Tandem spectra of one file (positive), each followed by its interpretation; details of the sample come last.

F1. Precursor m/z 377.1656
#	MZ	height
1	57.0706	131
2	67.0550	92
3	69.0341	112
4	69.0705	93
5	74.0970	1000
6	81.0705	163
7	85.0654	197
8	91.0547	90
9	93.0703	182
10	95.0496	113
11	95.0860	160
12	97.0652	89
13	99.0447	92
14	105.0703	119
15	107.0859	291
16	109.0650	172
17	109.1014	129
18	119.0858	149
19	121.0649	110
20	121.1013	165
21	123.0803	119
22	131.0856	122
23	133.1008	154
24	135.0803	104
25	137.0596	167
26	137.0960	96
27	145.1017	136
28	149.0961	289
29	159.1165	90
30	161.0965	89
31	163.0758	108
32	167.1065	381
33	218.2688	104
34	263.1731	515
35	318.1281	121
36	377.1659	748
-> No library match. No formula scored well. Fragments with one fitting formula: 137.0960 C9H13O+, 121.0649 C8H9O+, 119.0858 C9H11+, 109.1014 C8H13+, 109.0650 C7H9O+, 107.0859 C8H11+, 105.0703 C8H9+, 99.0447 C5H7O2+, 97.0652 C6H9O+, 95.0860 C7H11+, 95.0496 C6H7O+, 93.0703 C7H9+, 91.0547 C7H7+, 85.0654 C5H9O+, 81.0705 C6H9+, 74.0970 C4H12N+, 69.0705 C5H9+, 69.0341 C4H5O+. Retention 6.3 min.

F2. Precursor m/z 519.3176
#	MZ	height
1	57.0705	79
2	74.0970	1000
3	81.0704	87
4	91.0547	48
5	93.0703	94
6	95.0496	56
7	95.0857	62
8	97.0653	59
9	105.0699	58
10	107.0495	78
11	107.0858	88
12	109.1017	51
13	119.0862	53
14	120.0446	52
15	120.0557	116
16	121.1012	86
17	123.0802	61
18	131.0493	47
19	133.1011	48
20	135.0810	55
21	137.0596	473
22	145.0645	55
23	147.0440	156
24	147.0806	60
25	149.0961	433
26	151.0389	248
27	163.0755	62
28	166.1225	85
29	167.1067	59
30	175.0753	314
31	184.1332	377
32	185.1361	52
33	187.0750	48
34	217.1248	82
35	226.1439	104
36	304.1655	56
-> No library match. Candidate ion formulas, none certain: C27H43N4O6+ 0.25. Fragments with one fitting formula: 151.0389 C8H7O3+, 120.0557 C6H6N3+, 119.0862 C9H11+, 109.1017 C8H13+, 107.0858 C8H11+, 107.0495 C7H7O+, 105.0699 C8H9+, 97.0653 C6H9O+, 95.0857 C7H11+, 95.0496 C6H7O+, 93.0703 C7H9+, 81.0704 C6H9+, 74.0970 C4H12N+, 57.0705 C4H9+. Retention 6.4 min.

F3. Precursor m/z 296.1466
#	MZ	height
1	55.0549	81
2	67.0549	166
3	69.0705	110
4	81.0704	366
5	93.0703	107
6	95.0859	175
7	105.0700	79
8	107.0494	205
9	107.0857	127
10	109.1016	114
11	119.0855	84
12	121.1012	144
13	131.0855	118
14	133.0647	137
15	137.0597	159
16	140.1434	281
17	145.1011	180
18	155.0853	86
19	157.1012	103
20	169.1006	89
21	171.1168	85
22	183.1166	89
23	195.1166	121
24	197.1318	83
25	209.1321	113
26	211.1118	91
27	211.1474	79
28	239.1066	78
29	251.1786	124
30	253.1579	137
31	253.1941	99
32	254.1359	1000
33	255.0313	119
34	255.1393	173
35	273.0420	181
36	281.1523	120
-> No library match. No formula scored well. Neutral losses: C2H2O to 254.1359. Fragments with one fitting formula: 171.1168 C13H15+, 157.1012 C12H13+, 140.1434 C9H18N+, 119.0855 C9H11+, 109.1016 C8H13+, 107.0857 C8H11+, 105.0700 C8H9+, 95.0859 C7H11+, 93.0703 C7H9+, 81.0704 C6H9+, 69.0705 C5H9+, 67.0549 C5H7+. Retention 6.3 min.

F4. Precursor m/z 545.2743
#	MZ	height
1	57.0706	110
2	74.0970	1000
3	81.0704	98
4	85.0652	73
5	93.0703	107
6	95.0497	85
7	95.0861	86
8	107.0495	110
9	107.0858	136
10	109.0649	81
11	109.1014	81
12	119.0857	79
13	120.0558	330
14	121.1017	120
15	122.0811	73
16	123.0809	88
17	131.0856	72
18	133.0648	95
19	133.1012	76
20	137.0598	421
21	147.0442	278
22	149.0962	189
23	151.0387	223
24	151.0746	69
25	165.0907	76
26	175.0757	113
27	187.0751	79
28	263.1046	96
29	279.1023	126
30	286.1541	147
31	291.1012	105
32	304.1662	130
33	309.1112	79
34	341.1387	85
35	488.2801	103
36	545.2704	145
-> Tentative composition C30H41O9+. Retention 6.4 min.
Assigned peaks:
  57.0706: C4H9+
  81.0704: C6H9+
  85.0652: C5H9O+
  93.0703: C7H9+
  95.0497: C6H7O+
  95.0861: C7H11+
  107.0495: C7H7O+
  107.0858: C8H11+
  109.0649: C7H9O+
  109.1014: C8H13+
  119.0857: C9H11+
  133.0648: C9H9O+
  137.0598: C8H9O2+
  147.0442: C9H7O2+
  151.0387: C8H7O3+
  165.0907: C10H13O2+
  175.0757: C11H11O2+
  187.0751: C12H11O2+
  279.1023: C18H15O3+
  341.1387: C20H21O5+
  545.2704: precursor

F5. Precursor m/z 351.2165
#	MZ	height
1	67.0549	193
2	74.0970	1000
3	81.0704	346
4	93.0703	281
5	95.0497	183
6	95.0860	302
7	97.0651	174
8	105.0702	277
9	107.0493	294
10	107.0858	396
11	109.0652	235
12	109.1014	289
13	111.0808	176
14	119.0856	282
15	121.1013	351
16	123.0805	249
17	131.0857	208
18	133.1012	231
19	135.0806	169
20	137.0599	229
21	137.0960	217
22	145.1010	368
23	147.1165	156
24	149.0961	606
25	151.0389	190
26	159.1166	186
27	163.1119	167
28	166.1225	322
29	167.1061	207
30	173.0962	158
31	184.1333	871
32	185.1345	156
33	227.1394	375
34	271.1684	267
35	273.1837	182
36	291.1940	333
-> C20H31O5+; most likely C20H30O5 as [M+H]+. No structure assigned. Retention 6.4 min.
Assigned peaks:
  67.0549: C5H7+
  81.0704: C6H9+
  93.0703: C7H9+
  95.0497: C6H7O+
  95.0860: C7H11+
  97.0651: C6H9O+
  105.0702: C8H9+
  107.0493: C7H7O+
  107.0858: C8H11+
  109.0652: C7H9O+
  109.1014: C8H13+
  111.0808: C7H11O+
  119.0856: C9H11+
  137.0599: C8H9O2+
  137.0960: C9H13O+
  147.1165: C11H15+
  151.0389: C8H7O3+
  163.1119: C11H15O+
  167.1061: C10H15O2+
  173.0962: C12H13O+

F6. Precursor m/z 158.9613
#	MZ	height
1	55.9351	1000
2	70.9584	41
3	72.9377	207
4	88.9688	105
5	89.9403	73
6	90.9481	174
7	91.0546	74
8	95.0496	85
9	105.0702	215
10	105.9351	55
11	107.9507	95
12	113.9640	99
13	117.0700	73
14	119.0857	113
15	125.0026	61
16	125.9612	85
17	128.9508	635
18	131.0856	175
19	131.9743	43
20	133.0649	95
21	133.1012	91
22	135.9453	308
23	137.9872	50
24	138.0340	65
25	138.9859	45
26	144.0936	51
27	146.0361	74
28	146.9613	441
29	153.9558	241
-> Likely inorganic or metal-containing ion. Retention 6.3 min.

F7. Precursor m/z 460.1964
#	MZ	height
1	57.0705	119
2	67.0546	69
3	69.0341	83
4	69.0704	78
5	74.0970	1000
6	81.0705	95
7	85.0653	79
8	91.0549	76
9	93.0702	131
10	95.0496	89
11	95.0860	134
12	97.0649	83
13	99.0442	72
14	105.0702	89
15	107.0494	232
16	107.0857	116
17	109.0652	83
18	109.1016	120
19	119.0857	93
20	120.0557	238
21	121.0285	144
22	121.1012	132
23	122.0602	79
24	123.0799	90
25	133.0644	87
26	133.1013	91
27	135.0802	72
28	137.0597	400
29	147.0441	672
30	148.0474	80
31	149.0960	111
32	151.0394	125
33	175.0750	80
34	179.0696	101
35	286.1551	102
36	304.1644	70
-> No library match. No formula scored well. Fragments with one fitting formula: 122.0602 C7H8NO+, 120.0557 C6H6N3+, 119.0857 C9H11+, 109.1016 C8H13+, 109.0652 C7H9O+, 107.0857 C8H11+, 107.0494 C7H7O+, 105.0702 C8H9+, 99.0442 C5H7O2+, 97.0649 C6H9O+, 95.0860 C7H11+, 95.0496 C6H7O+, 93.0702 C7H9+, 91.0549 C7H7+, 85.0653 C5H9O+, 81.0705 C6H9+, 74.0970 C4H12N+, 69.0704 C5H9+, 69.0341 C4H5O+, 67.0546 C5H7+, 57.0705 C4H9+. Retention 6.4 min.

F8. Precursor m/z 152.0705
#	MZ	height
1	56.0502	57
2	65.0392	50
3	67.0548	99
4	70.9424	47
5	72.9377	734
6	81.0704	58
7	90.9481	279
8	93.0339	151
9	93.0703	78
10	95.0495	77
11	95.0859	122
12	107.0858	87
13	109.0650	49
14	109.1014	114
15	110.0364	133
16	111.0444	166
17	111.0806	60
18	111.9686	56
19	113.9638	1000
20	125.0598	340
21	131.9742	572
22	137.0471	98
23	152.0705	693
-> Tentative composition C8H10NO2+. Some main peaks are unassigned, so the spectrum may be mixed. Retention 6.3 min.

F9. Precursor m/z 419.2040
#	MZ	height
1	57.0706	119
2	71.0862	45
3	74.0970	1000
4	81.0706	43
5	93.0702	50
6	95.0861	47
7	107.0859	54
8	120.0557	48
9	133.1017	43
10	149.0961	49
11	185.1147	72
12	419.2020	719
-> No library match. No formula scored well. Fragments with one fitting formula: 107.0859 C8H11+, 74.0970 C4H12N+. Retention 6.3 min.

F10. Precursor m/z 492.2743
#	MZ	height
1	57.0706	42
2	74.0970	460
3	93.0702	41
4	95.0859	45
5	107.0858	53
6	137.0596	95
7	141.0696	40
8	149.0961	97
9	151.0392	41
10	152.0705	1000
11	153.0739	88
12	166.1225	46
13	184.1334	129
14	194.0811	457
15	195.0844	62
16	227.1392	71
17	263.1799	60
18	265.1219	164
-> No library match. No formula scored well. Fragments with one fitting formula: 152.0705 C8H10NO2+, 107.0858 C8H11+, 74.0970 C4H12N+. Retention 6.3 min.

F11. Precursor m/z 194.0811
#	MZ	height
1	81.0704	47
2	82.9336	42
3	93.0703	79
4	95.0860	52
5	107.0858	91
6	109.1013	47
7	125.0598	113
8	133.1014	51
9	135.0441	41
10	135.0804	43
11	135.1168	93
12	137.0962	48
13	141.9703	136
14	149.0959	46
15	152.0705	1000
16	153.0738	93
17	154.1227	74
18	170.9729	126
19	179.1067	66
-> C10H12NO3+; most likely C10H11NO3 as [M+H]+. No structure assigned. Retention 6.3 min.
Assigned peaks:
  81.0704: C6H9+
  93.0703: C7H9+
  95.0860: C7H11+
  107.0858: C8H11+
  125.0598: C7H9O2+
  135.0441: C8H7O2+
  152.0705: C8H10NO2+

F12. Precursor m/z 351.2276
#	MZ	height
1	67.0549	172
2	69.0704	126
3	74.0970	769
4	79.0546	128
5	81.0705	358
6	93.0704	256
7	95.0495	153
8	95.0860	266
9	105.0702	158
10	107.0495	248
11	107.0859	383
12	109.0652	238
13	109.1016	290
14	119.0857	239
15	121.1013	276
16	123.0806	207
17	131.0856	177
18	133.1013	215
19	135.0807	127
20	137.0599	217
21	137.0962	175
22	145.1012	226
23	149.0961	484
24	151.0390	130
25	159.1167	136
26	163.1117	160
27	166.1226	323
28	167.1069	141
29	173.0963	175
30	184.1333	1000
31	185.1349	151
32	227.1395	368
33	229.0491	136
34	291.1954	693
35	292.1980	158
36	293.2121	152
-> Tentative composition C19H31N2O4+. Retention 6.4 min.
Assigned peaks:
  67.0549: C5H7+
  69.0704: C5H9+
  74.0970: C4H12N+
  79.0546: C6H7+
  81.0705: C6H9+
  93.0704: C7H9+
  95.0495: C6H7O+
  95.0860: C7H11+
  105.0702: C8H9+
  107.0495: C7H7O+
  107.0859: C8H11+
  109.0652: C7H9O+
  109.1016: C8H13+
  119.0857: C9H11+
  137.0599: C8H9O2+
  137.0962: C9H13O+
  151.0390: C8H7O3+
  163.1117: C11H15O+
  166.1226: C10H16NO+
  167.1069: C10H15O2+
  173.0963: C12H13O+
  184.1333: C10H18NO2+
  227.1395: C11H19N2O3+
  291.1954: C18H27O3+
  293.2121: C18H29O3+

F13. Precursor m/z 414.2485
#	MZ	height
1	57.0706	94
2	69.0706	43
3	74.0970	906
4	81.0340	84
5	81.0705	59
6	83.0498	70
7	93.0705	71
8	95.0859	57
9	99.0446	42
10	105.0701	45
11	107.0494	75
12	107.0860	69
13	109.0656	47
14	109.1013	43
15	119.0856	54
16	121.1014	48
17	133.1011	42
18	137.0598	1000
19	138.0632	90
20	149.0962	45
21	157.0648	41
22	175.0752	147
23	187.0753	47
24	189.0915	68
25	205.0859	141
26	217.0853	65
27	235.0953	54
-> Tentative composition C21H36NO7+. Retention 6.4 min.
Assigned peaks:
  57.0706: C4H9+
  69.0706: C5H9+
  74.0970: C4H12N+
  81.0340: C5H5O+
  81.0705: C6H9+
  83.0498: C5H7O+
  93.0705: C7H9+
  95.0859: C7H11+
  99.0446: C5H7O2+
  105.0701: C8H9+
  107.0494: C7H7O+
  107.0860: C8H11+
  109.0656: C7H9O+
  109.1013: C8H13+
  119.0856: C9H11+
  137.0598: C8H9O2+
  157.0648: C11H9O+
  175.0752: C11H11O2+
  187.0753: C12H11O2+
  189.0915: C12H13O2+
  205.0859: C12H13O3+

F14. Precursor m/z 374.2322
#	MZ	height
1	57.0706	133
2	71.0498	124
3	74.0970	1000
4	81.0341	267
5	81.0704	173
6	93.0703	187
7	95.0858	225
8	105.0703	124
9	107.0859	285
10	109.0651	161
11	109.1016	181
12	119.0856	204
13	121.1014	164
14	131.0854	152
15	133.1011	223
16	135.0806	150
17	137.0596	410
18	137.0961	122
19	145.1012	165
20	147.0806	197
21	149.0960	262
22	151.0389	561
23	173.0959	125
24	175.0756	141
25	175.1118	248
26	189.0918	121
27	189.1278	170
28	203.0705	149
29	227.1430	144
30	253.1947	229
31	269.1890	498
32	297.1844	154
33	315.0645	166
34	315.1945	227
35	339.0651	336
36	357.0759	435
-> Tentative composition C22H32NO4+. Retention 6.3 min.
Assigned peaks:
  57.0706: C4H9+
  71.0498: C4H7O+
  81.0341: C5H5O+
  81.0704: C6H9+
  93.0703: C7H9+
  95.0858: C7H11+
  105.0703: C8H9+
  107.0859: C8H11+
  109.0651: C7H9O+
  109.1016: C8H13+
  119.0856: C9H11+
  137.0596: C8H9O2+
  137.0961: C9H13O+
  151.0389: C8H7O3+
  173.0959: C12H13O+
  175.0756: C11H11O2+
  175.1118: C12H15O+
  189.0918: C12H13O2+
  189.1278: C13H17O+
  203.0705: C12H11O3+
  227.1430: C16H19O+
  253.1947: C19H25+

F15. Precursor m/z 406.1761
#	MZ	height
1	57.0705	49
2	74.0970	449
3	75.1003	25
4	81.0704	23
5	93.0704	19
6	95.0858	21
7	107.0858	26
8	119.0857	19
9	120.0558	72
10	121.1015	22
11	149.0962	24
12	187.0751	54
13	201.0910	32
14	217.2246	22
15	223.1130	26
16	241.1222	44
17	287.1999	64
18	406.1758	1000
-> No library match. No formula scored well. Fragments with one fitting formula: 120.0558 C6H6N3+, 107.0858 C8H11+, 81.0704 C6H9+, 74.0970 C4H12N+, 57.0705 C4H9+. Retention 6.4 min.

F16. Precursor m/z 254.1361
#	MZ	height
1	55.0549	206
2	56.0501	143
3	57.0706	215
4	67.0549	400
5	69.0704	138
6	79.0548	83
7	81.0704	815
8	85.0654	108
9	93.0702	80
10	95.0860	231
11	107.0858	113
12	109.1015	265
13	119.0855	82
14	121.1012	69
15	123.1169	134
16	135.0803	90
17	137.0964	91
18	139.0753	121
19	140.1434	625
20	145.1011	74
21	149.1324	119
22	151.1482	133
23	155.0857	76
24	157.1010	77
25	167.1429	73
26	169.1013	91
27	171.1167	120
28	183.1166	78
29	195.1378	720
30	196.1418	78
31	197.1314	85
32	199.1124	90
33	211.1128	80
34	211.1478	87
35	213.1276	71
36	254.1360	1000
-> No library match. No formula scored well. Fragments with one fitting formula: 140.1434 C9H18N+, 123.1169 C9H15+, 109.1015 C8H13+, 95.0860 C7H11+, 85.0654 C5H9O+, 81.0704 C6H9+, 69.0704 C5H9+, 67.0549 C5H7+. Retention 6.3 min.

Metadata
Source given for the study: environmental samples
Mass spectrometer: Q Exactive HF
Preparation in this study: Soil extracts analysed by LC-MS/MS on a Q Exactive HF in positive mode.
Setting: forest
Method: positive mode LC-MS/MS, Q Exactive HF
Material: forest soil
Data set: Tuebingen Forest Soil Meta-Metabolome
